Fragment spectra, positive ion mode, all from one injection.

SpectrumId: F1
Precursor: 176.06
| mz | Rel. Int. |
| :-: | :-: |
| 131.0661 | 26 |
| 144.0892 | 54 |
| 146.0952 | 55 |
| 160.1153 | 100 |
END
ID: Reads as inorganic or metal-containing ion. A better scan would help confirm this. (p = 0.78). RT 894 s.

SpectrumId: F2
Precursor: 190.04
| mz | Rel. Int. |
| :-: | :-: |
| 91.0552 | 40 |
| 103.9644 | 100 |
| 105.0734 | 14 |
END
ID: Reads as inorganic or metal-containing ion. A better scan would help confirm this. (p = 0.78). RT 897 s.

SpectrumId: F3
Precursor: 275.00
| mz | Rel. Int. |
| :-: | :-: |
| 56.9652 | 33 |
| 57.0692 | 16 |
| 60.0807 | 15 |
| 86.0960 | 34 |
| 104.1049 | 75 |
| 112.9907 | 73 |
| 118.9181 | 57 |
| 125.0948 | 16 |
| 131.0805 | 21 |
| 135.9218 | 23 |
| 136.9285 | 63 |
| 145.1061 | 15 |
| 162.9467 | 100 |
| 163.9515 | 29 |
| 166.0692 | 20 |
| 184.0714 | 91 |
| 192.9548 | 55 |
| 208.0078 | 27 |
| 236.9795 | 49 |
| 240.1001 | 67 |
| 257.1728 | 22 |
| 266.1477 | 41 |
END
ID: Small ions: 60.0807 C3H10N+. RT 899 s.

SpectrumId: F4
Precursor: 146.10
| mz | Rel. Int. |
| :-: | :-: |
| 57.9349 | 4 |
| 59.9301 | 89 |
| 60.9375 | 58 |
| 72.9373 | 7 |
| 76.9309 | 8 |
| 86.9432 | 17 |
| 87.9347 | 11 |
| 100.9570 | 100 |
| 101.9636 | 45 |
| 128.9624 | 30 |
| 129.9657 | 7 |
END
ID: Reads as inorganic or metal-containing ion. (p = 0.80). RT 900 s.

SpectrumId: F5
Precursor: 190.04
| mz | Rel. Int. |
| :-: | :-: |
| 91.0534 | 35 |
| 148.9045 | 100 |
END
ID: Reads as inorganic or metal-containing ion. A better scan would help confirm this. (p = 0.78). RT 902 s.

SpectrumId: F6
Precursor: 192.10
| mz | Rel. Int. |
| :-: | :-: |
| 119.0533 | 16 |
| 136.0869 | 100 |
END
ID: Reads as inorganic or metal-containing ion. A better scan would help confirm this. (p = 0.78). RT 902 s.

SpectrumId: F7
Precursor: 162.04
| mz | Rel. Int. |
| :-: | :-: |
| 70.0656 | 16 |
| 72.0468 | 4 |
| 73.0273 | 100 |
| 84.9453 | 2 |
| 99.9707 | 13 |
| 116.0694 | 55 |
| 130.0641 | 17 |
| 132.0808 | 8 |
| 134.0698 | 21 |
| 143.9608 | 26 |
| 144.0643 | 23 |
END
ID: No annotation. RT 907 s.

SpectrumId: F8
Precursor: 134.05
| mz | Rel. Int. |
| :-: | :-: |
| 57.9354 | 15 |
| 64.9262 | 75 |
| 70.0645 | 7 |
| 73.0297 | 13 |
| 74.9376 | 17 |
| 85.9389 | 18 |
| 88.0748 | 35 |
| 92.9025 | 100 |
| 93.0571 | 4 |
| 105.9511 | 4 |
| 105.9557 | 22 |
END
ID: Reads as inorganic or metal-containing ion. (p = 0.80). RT 907 s.

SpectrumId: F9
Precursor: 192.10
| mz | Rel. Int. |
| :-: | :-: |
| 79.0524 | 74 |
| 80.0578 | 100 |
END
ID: Reads as inorganic or metal-containing ion. A better scan would help confirm this. (p = 0.78). RT 907 s.

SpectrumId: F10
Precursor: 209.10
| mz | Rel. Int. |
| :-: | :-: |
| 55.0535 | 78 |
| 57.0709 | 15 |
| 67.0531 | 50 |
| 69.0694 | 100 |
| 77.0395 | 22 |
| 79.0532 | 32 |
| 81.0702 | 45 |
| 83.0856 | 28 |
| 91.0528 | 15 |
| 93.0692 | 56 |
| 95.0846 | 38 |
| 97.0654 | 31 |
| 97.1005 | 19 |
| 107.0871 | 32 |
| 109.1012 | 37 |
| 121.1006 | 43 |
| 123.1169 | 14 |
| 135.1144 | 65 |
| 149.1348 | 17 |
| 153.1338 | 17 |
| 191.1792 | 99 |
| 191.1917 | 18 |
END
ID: Reads as inorganic or metal-containing ion. A better scan would help confirm this. (p = 0.78). RT 909 s.

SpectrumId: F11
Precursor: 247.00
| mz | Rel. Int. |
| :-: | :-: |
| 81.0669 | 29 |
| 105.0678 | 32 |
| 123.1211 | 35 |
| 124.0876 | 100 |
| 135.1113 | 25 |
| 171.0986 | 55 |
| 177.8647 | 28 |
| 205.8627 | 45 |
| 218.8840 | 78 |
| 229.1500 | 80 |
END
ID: Reads as inorganic or metal-containing ion. A better scan would help confirm this. (p = 0.78). RT 909 s.

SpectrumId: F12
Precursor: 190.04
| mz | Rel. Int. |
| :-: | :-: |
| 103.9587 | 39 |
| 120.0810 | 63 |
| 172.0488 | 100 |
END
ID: Reads as inorganic or metal-containing ion. A better scan would help confirm this. (p = 0.78). RT 910 s.

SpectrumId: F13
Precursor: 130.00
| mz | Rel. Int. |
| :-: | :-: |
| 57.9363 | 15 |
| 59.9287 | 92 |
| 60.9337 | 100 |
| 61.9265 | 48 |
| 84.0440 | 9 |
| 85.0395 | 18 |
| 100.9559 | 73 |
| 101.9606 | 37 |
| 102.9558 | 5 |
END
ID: Reads as inorganic or metal-containing ion. (p = 0.80). RT 911 s.

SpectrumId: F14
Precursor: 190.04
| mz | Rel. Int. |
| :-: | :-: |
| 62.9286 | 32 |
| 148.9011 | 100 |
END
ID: Reads as inorganic or metal-containing ion. A better scan would help confirm this. (p = 0.78). RT 912 s.

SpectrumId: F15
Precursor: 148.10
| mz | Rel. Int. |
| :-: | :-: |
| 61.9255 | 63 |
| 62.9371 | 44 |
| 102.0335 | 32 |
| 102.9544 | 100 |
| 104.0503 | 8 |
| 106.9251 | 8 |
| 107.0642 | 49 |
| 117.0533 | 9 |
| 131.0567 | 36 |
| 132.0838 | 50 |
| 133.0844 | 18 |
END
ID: Reads as inorganic or metal-containing ion. A better scan would help confirm this. (p = 0.78). RT 915 s.

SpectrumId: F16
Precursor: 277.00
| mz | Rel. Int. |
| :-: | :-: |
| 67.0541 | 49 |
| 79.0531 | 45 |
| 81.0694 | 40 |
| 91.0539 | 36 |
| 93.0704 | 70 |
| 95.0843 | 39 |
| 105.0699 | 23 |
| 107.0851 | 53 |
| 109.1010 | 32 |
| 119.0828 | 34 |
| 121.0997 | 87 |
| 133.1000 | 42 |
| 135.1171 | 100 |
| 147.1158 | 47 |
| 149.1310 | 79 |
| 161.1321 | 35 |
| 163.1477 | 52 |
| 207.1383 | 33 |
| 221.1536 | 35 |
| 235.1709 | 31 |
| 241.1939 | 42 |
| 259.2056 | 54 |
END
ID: Small ions: 91.0539 C7H7+, 67.0541 C5H7+. Often a marker: 91.0539 (benzyl or tropylium); isomers are possible. RT 919 s.

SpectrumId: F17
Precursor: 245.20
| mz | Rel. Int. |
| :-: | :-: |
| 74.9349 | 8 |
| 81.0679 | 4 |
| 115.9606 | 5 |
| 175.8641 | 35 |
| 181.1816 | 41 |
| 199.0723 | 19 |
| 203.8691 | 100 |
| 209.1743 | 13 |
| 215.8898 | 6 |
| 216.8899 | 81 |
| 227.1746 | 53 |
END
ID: Reads as inorganic or metal-containing ion. A better scan would help confirm this. (p = 0.78). RT 919 s.

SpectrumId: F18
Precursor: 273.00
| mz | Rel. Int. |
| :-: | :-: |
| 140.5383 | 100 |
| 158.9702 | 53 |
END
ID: Reads as inorganic or metal-containing ion. A better scan would help confirm this. (p = 0.78). RT 927 s.

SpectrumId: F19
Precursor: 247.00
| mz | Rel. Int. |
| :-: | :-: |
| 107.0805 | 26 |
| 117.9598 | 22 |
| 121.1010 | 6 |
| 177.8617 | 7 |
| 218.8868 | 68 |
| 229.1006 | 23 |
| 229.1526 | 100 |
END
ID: Reads as inorganic or metal-containing ion. A better scan would help confirm this. (p = 0.78). RT 930 s.

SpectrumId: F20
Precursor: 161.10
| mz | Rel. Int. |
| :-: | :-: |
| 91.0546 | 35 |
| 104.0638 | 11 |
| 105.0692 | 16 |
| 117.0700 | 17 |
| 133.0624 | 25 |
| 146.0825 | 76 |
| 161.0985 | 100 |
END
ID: No annotation. RT 931 s.

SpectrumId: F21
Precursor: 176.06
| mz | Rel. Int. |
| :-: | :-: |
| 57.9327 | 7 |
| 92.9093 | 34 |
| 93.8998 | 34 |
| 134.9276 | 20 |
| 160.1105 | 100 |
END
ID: Reads as inorganic or metal-containing ion. A better scan would help confirm this. (p = 0.78). RT 933 s.

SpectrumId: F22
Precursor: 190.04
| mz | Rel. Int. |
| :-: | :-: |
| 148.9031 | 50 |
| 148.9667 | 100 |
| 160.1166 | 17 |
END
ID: Reads as inorganic or metal-containing ion. A better scan would help confirm this. (p = 0.78). RT 933 s.

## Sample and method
Species: Mus musculus
MS platform: ABI Sciex 5600 TripleTOF
Sample: material: serum; treatment: none (chow diet); genotype: Ahr knockout (Ahr-/-); chromatography: Reversed phase; ACQUITY UPLC BEH C18 (100 x 2.1mm,1.7um)
Data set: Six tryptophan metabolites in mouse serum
